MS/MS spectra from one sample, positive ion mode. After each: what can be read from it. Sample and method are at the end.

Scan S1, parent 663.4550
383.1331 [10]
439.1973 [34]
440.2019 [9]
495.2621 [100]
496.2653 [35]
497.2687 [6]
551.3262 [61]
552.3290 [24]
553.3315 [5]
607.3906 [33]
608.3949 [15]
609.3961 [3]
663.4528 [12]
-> Composition C42H64O4P+; not identified further. This scan alone may not settle the call. It comes off at 8.4 min.

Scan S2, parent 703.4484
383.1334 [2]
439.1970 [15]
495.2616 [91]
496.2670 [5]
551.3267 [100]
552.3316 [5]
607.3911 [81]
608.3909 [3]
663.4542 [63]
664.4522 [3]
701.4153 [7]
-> Tentative composition C42H65NaO5P+. Confidence 0.87. It comes off at 8.4 min.
Assigned peaks: 551.3267 C32H49NaO4P+ | 607.3911 C38H56O4P+ loss of C4H9NaO | 663.4542 C42H64O4P+ loss of HNaO

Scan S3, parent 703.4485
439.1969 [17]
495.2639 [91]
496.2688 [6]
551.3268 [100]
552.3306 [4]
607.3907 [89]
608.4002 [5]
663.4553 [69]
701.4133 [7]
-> Tentative composition C42H65NaO5P+. Confidence 0.87. It comes off at 8.4 min.
Assigned peaks: 495.2639 C28H41NaO4P+ | 607.3907 C38H56O4P+ loss of C4H9NaO | 663.4553 C42H64O4P+ loss of HNaO

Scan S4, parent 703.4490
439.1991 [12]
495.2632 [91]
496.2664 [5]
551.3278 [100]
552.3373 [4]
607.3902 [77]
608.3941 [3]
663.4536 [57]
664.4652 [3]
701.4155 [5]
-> Tentative composition C42H65NaO5P+. Confidence 0.87. It comes off at 8.5 min.
Assigned peaks: 495.2632 C28H41NaO4P+ | 663.4536 C42H64O4P+ loss of HNaO

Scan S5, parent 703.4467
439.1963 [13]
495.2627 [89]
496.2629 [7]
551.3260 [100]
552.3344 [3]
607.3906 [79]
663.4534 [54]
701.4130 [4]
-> Tentative composition C42H65NaO5P+. Confidence 0.87. It comes off at 8.5 min.
Assigned peaks: 495.2627 C28H41NaO4P+ | 551.3260 C32H49NaO4P+ | 663.4534 C42H64O4P+ loss of HNaO

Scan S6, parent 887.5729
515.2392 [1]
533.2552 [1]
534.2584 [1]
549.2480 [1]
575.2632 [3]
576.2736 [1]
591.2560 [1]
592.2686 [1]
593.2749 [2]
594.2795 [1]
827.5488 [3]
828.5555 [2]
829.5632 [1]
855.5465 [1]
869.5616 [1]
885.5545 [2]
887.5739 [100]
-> Precursor loses H2O to 869.5616, CH4O to 855.5465, C2H4O2 to 827.5488. It comes off at 8.9 min.

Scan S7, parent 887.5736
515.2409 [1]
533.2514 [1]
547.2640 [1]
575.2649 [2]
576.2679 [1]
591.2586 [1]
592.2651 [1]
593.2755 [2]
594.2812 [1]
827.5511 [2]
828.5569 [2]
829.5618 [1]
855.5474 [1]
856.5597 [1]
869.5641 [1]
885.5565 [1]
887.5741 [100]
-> Precursor loses CH4O to 855.5474, C2H4O2 to 827.5511. It comes off at 8.9 min.

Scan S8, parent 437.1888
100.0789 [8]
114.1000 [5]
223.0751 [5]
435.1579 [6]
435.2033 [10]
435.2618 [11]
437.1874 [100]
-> Tentative composition C25H29N2O3S+. This scan alone may not settle the call. It comes off at 9.0 min.

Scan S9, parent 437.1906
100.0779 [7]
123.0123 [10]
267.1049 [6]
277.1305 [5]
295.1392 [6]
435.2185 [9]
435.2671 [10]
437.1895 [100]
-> Tentative composition C25H29N2O3S+. This scan alone may not settle the call. It comes off at 9.0 min.

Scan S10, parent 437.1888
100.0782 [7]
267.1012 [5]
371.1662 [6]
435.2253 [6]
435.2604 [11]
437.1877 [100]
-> Tentative composition C25H29N2O3S+. This scan alone may not settle the call. It comes off at 9.1 min.

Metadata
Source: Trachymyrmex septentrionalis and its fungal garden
MS platform: impact HD
Sample metadata: material: fungus garden; extract: dichloromethane:methanol 2:1; chamber: top; latitude and longitude as deposited: 34.69 N, 78.62 W
Project: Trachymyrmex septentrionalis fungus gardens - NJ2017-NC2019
